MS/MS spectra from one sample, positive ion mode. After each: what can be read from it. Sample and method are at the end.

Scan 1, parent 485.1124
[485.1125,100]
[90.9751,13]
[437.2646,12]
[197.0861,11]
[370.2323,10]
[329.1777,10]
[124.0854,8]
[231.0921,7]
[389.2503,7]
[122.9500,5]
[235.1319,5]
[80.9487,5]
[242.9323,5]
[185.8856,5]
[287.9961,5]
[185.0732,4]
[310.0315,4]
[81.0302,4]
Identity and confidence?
Best ion formula, uncertain: C23H21F3N2NaO3S+. This ion alone may not settle the call. Estimated probability 0.83. Retention time: 6.8 min.
Peak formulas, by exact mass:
122.9500: C3NaO2S+
197.0861: C8H12F2N2Na+
485.1125: C23H21F3N2NaO3S+ precursor

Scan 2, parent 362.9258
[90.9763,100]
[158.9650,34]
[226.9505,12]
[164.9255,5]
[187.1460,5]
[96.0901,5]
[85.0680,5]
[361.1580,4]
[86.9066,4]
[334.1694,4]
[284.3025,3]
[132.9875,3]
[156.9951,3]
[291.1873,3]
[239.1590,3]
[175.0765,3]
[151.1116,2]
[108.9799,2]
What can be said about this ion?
Reads as inorganic or metal-containing ion. Estimated probability 0.80. Retention time: 7.0 min.

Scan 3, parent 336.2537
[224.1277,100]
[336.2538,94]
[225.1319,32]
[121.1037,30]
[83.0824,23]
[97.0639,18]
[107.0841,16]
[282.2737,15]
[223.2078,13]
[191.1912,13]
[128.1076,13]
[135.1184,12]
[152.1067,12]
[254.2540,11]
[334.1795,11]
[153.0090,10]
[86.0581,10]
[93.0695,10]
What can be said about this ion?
Composition C20H34NO3+; not identified further. Retention time: 6.9 min.

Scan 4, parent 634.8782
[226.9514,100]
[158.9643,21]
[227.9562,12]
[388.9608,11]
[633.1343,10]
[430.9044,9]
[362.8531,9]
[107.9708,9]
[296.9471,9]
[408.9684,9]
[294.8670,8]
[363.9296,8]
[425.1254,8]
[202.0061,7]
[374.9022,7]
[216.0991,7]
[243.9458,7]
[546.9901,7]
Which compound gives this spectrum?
Reads as inorganic or metal-containing ion. A better scan would help confirm this. Estimated probability 0.78. Retention time: 6.8 min.

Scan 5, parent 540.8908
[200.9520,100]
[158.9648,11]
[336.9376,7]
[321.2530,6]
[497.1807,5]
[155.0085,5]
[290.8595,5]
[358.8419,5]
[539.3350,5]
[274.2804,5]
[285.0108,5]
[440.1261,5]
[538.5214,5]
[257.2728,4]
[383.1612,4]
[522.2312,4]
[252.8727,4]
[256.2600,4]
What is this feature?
Reads as inorganic or metal-containing ion. A better scan would help confirm this. Estimated probability 0.67. Retention time: 6.8 min.

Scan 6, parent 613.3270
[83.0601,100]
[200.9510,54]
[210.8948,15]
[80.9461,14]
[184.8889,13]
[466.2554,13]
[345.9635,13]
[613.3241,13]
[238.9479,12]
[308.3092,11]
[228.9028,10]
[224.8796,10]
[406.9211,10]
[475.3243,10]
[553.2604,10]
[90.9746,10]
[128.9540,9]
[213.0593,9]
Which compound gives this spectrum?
Best ion formula, uncertain: C34H37N12+. A better scan would help confirm this. Much of the strong signal is not assigned to this ion. Retention time: 6.9 min.

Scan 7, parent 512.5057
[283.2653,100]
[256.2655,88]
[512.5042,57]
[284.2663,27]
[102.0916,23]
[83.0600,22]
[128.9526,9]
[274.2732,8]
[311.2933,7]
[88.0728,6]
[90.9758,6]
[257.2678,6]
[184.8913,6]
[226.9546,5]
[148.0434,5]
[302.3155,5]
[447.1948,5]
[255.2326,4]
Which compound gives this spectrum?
Composition C32H66NO3+; not identified further. A better scan would help confirm this. Retention time: 6.7 min.

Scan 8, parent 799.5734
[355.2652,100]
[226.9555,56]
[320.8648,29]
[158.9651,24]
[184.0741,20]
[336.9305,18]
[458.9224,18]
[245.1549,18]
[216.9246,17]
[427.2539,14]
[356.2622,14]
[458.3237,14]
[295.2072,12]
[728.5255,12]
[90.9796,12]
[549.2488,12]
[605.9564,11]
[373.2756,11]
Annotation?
Best ion formula, uncertain: C48H79O9+. A better scan would help confirm this. Much of the strong signal is not assigned to this ion. Retention time: 6.9 min.

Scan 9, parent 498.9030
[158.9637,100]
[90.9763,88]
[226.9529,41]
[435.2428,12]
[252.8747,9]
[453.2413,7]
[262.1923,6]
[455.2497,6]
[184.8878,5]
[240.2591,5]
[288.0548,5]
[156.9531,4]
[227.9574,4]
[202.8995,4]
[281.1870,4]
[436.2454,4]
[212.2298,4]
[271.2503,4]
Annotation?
Reads as inorganic or metal-containing ion. Estimated probability 0.80. Retention time: 7.0 min.

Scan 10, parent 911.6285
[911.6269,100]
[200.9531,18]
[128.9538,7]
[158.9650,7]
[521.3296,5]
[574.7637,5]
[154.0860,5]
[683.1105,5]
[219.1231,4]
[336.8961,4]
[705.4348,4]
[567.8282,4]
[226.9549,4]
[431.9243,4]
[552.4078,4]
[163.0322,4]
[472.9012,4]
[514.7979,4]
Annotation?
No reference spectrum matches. No confident formula. By mass alone: 154.0860 C8H12NO2+. Retention time: 6.7 min.

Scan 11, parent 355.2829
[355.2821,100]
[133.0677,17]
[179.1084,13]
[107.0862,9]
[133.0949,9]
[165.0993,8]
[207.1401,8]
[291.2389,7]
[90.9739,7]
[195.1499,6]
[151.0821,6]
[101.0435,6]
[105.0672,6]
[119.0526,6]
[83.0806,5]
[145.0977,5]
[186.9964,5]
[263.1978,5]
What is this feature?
Best ion formula, uncertain: C21H39O4+. A better scan would help confirm this. Retention time: 6.7 min.

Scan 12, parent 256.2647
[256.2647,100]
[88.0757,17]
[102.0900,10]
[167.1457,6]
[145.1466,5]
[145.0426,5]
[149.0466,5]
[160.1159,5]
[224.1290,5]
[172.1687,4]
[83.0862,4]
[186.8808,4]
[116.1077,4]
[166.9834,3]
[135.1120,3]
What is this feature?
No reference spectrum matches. No confident formula. By mass alone: 88.0757 C4H10NO+. Retention time: 6.9 min.

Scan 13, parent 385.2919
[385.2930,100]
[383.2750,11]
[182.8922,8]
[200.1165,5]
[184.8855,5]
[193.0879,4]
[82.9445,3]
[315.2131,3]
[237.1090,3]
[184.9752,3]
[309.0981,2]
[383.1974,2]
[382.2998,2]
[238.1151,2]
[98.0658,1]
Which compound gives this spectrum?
Reads as siloxane background ion. A better scan would help confirm this. Estimated probability 0.81. Retention time: 6.7 min.

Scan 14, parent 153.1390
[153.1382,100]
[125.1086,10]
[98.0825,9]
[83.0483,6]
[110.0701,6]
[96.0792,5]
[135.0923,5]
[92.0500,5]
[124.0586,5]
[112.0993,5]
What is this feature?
Composition C9H17N2+; not identified further. Retention time: 6.6 min.

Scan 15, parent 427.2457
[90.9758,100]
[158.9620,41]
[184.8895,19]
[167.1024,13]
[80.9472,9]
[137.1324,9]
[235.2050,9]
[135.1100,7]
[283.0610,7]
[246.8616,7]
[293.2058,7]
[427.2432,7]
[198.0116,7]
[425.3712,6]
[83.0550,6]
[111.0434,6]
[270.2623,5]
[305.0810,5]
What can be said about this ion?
Best ion formula, uncertain: C24H36NaO5+. A better scan would help confirm this. Much of the strong signal is not assigned to this ion. Retention time: 6.9 min.

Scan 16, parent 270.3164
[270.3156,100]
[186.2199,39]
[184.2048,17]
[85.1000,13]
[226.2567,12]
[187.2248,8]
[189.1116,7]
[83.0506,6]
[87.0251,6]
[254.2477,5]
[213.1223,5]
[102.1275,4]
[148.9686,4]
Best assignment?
Composition C18H40N+; not identified further. A better scan would help confirm this. Retention time: 6.8 min.

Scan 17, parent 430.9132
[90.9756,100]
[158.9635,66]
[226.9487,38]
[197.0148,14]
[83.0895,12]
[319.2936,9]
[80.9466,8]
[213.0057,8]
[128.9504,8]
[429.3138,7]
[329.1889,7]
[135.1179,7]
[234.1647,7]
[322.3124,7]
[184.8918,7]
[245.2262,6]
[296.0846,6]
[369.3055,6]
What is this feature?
Reads as inorganic or metal-containing ion. Estimated probability 0.80. Retention time: 6.8 min.

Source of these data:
Source: Treponema denticola
Instrument: maXis
Run details: medium: reinforced clostridial medium with bile salts; strain: Treponema denticola AL_2; method: polar C18 reverse phase, positive ESI, maXis Q-ToF; extract: methanol; material: bacterial culture; time: 72 h anaerobic incubation
Title: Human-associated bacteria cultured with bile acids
